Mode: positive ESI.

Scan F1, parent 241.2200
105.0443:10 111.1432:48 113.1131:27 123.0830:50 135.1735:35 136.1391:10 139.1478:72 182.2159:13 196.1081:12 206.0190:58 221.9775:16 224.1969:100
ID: No formula scored well. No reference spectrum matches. Eluted at 17.9 min.

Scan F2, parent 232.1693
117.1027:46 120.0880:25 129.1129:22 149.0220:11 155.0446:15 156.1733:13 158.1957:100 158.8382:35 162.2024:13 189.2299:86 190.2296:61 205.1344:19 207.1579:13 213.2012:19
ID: No formula scored well. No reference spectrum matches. Eluted at 18.3 min.

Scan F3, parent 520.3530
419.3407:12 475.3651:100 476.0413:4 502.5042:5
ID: Ion formula probably C30H51NO4P+. A better scan would help confirm this. Eluted at 18.8 min.

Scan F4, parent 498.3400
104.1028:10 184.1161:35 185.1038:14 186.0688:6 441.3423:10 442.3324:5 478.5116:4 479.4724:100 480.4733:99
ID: Ion formula probably C27H48NO7+. This ion alone may not settle the call. Some main peaks are unassigned, so the spectrum may be mixed. Eluted at 19.8 min.

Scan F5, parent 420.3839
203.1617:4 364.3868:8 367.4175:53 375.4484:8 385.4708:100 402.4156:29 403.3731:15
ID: Ion formula probably C27H50NO2+. A better scan would help confirm this. Some main peaks are unassigned, so the spectrum may be mixed. Eluted at 21.2 min.

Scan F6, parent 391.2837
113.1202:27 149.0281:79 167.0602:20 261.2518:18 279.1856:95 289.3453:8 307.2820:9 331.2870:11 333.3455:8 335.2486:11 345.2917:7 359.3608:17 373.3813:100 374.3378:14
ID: Composition C24H39O4+; not identified further. A better scan would help confirm this. Some main peaks are unassigned, so the spectrum may be mixed. Eluted at 21.4 min.

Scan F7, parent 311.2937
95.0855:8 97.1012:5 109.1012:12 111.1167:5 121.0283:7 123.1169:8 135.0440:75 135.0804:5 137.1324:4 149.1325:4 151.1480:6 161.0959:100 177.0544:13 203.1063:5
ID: C20H39O2+; most likely C20H38O2 as [M+H]+. No structure assigned. Eluted at 21.7 min.

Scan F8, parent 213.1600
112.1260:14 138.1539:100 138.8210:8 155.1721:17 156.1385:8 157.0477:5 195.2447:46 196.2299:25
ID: Composition C11H21N2O2+; not identified further. A better scan would help confirm this. Some main peaks are unassigned, so the spectrum may be mixed. Eluted at 22.4 min.

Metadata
Source: Homo sapiens
Acquired on: LTQ Orbitrap Velos
This injection: time: 0 h; method: lipidomics LC-MS/MS positive mode, HSS T3 column, LTQ Orbitrap Velos; treatment: icMERS-CoV infection; material: primary human airway epithelial cells
Study: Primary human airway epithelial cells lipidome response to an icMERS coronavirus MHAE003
